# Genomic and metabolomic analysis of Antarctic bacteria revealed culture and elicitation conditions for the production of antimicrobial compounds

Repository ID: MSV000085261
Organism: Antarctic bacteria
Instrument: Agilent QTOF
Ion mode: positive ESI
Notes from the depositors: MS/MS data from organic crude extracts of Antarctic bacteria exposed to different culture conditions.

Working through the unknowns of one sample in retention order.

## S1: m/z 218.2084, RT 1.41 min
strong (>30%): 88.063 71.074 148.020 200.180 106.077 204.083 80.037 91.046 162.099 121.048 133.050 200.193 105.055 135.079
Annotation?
The ion is C12H28NO2+. This scan alone may not settle the call. Much of the strong signal is not assigned to this ion.

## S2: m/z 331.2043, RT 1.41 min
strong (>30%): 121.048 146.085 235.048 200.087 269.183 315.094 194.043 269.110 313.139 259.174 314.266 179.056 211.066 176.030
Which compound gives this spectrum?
Unknown.

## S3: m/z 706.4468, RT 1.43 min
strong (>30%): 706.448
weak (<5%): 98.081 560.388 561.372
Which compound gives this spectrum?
Best ion formula, uncertain: C39H64NO10+. This scan alone may not settle the call.

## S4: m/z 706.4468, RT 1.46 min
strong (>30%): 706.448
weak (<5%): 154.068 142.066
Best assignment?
Best ion formula, uncertain: C39H64NO10+. This scan alone may not settle the call.

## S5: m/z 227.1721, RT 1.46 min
strong (>30%): 86.083
medium (5-30%): 154.143 114.079 72.034 98.082 155.153 [C9H19N2+ (loss of C3H4O2)] 182.140 69.057
weak (<5%): 87.090 [C4H11N2+] 97.049 105.060 71.075 109.050 197.065
What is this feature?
Best ion formula, uncertain: C12H23N2O2+. This scan alone may not settle the call. Confidence 0.84.
Possible structures (probability): Leucylleucine, CC(C)CC(N)C(=O)NC(CC(C)C)C(=O)O as [M+H-H2O]+ 0.26 | Cyclo-(Leu-Ile), CCC(C)C1N=C(O)C(CC(C)C)N=C1O as [M+H]+ 0.05 | not listed 0.69

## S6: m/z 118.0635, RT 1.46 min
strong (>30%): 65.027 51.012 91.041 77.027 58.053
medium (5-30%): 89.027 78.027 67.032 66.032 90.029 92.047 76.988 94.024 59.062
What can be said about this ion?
Best ion formula, uncertain: C8H8N+.

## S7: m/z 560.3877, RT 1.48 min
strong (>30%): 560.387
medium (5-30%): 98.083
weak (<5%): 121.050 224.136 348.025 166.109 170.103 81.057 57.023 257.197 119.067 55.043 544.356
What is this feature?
Best ion formula, uncertain: C33H54NO6+. This scan alone may not settle the call.

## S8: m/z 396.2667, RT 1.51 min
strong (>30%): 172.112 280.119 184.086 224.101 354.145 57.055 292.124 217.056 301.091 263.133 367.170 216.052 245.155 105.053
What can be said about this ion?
Fragments with one fitting formula: 172.112 C12H14N+, 105.053 C4H9O3+.

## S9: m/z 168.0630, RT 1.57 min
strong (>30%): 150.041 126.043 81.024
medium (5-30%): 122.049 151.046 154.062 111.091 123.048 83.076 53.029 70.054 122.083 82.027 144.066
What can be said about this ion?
Best ion formula, uncertain: C8H10NO3+. This scan alone may not settle the call. Much of the strong signal is not assigned to this ion.

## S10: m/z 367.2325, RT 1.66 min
strong (>30%): 105.058 206.081
medium (5-30%): 121.096 [C4H13N2O2+] 208.111 [C15H14N+] 223.114 121.052 260.131 67.042 168.064 192.124 72.071 191.065 79.046 170.082
What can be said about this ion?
Ion C23H31N2O2+, likely [M+H]+ of C23H30N2O2; structure open. This scan alone may not settle the call. Confidence 0.78.
Possible structures for C23H30N2O2 [M+H]+ (probability): Fumigaclavine C, C=CC(C)(C)c1[nH]c2cccc3c2c1CC1C3C(OC(C)=O)C(C)CN1C 0.42 | not listed 0.58

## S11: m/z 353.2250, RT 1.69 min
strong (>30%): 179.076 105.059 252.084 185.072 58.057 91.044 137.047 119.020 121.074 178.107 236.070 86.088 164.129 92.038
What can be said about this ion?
Unassigned.

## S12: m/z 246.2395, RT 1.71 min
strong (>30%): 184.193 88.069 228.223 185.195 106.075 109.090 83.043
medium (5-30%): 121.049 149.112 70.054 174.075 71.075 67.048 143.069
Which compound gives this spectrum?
Best ion formula, uncertain: C14H32NO2+. This scan alone may not settle the call. Much of the strong signal is not assigned to this ion.

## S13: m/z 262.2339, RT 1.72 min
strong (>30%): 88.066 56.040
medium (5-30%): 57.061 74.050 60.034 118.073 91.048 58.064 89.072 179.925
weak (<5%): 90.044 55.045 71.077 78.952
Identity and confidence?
Best ion formula, uncertain: C14H32NO3+. This scan alone may not settle the call. Much of the strong signal is not assigned to this ion.

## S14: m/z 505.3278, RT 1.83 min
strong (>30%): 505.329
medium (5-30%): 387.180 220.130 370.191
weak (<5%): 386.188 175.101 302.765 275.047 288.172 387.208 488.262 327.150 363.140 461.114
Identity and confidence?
Best ion formula, uncertain: C24H50NaO9+. This ion alone may not settle the call.

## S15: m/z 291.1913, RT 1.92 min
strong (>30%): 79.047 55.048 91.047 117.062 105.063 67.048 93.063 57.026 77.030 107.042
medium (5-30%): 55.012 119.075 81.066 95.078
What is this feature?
Best ion formula, uncertain: C18H27O3+. This scan alone may not settle the call. Much of the strong signal is not assigned to this ion.

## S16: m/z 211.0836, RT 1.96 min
strong (>30%): 169.074 [C11H9N2+ (loss of C2H2O)] 115.052
medium (5-30%): 168.063 193.069 192.062 142.062 141.055 140.048 [C10H6N+ (loss of C3H5NO)] 167.059 [C11H7N2+ (loss of C2H4O)] 170.076 157.062 89.040 [C7H5+] 57.072
weak (<5%): 194.075
Which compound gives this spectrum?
Tentatively 1-acetyl beta carboline, CC(=O)c1nccc2c1[nH]c1ccccc12 or a related isomer (C13H10N2O, [M+H]+). This scan alone may not settle the call. Confidence 0.53.
Possible structures for C13H10N2O [M+H]+ (probability): 1-acetyl beta carboline, CC(=O)c1nccc2c1[nH]c1ccccc12 0.43 | 1-(1H-perimidin-2-yl)ethanone, CC(=O)C1=Nc2cccc3cccc(c23)N1 0.05 | 1-(9H-pyrido[3,4-b]indol-4-yl)ethanone, CC(=O)c1cncc2[nH]c3ccccc3c12 0.03 | not listed 0.49

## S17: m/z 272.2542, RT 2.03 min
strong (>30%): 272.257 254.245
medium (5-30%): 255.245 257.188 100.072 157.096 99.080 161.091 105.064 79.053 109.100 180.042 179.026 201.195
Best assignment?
Neutral losses: H2O to 254.245.

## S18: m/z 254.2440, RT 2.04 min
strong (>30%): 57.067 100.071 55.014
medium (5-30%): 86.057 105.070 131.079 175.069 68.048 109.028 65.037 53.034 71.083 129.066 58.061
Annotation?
The ion is C16H32NO+. This scan alone may not settle the call. Much of the strong signal is not assigned to this ion.

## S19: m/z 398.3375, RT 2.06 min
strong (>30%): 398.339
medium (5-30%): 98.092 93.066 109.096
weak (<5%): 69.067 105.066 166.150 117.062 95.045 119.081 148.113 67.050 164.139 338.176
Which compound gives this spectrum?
The ion is C27H44NO+. This scan alone may not settle the call.

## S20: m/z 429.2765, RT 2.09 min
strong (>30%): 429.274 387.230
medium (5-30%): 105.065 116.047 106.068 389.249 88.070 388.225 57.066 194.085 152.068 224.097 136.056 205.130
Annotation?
Neutral losses: C3H6 to 387.230.

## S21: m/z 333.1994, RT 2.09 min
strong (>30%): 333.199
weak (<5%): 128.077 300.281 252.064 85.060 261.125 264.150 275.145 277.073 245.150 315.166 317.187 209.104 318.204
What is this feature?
Best ion formula, uncertain: C18H30NaO4+. This ion alone may not settle the call.

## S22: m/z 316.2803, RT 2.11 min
strong (>30%): 87.044 [C4H7O2+] 316.282 [C18H38NO3+ precursor] 256.261 [C16H34NO+ (loss of C2H4O2)]
medium (5-30%): 257.261 88.073 230.245 [C14H32NO+ (loss of C4H6O2)] 102.102 181.076 219.170 57.068 [C4H9+]
weak (<5%): 223.071 100.071 70.065 [C4H8N+] 71.085 [C5H11+]
What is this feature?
Tentatively 2-[dodecyl(2-hydroxyethyl)amino]ethyl acetate, CCCCCCCCCCCCN(CCO)CCOC(C)=O or a related isomer (C18H37NO3, [M+H]+). Confidence 0.56.
Possible structures for C18H37NO3 [M+H]+ (probability): 2-[dodecyl(2-hydroxyethyl)amino]ethyl acetate, CCCCCCCCCCCCN(CCO)CCOC(C)=O 0.56 | not listed 0.44

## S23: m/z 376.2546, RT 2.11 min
strong (>30%): 57.068 [C4H9+]
medium (5-30%): 105.068 236.230 218.121 84.078 155.045 [C6H7N2O3+] 136.018 209.122 260.143 302.177 [C18H24NO3+ (loss of C3H10N2)] 208.136
weak (<5%): 275.174 [C16H23N2O2+] 293.208 [C18H29O3+ (loss of C3H5N3)] 209.961
Identity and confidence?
Tentatively CC(C)(C)C(=O)Nc1cc(NC(=O)C(C)(C)C)cc(NC(=O)C(C)(C)C)c1 (C21H33N3O3, [M+H]+). This scan alone may not settle the call. Confidence 0.59.
Possible structures for C21H33N3O3 [M+H]+ (probability): CC(C)(C)C(=O)Nc1cc(NC(=O)C(C)(C)C)cc(NC(=O)C(C)(C)C)c1 0.59 | not listed 0.41

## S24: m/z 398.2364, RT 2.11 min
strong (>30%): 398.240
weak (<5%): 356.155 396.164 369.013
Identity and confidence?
The ion is C21H33N3NaO3+. This ion alone may not settle the call.

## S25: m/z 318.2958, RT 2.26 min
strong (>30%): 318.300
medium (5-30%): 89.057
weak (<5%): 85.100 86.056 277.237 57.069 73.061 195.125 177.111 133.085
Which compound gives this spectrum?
Best ion formula, uncertain: C18H40NO3+. This scan alone may not settle the call.

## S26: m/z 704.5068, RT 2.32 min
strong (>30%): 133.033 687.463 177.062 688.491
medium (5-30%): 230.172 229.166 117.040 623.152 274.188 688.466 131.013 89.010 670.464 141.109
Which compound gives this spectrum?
Best ion formula, uncertain: C34H74NO13+. This scan alone may not settle the call.

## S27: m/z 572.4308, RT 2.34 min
strong (>30%): 572.435 [C28H62NO10+ precursor]
medium (5-30%): 555.404 [C28H59O10+ (loss of NH3)] 133.085 [C6H13O3+] 89.058 [C4H9O2+] 556.406 229.209
weak (<5%): 85.097 331.078 397.252 73.061 71.086 [C5H11+] 499.309 76.033 230.216
Best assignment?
The ion is C28H62NO10+. This scan alone may not settle the call. Confidence 0.92.

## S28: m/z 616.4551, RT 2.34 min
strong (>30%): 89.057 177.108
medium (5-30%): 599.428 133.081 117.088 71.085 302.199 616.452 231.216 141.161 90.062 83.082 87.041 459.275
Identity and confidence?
The ion is C30H66NO11+. This scan alone may not settle the call. Much of the strong signal is not assigned to this ion.

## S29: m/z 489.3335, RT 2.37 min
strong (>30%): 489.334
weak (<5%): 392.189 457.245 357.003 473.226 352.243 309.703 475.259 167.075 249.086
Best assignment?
The ion is C24H50NaO8+. This ion alone may not settle the call.
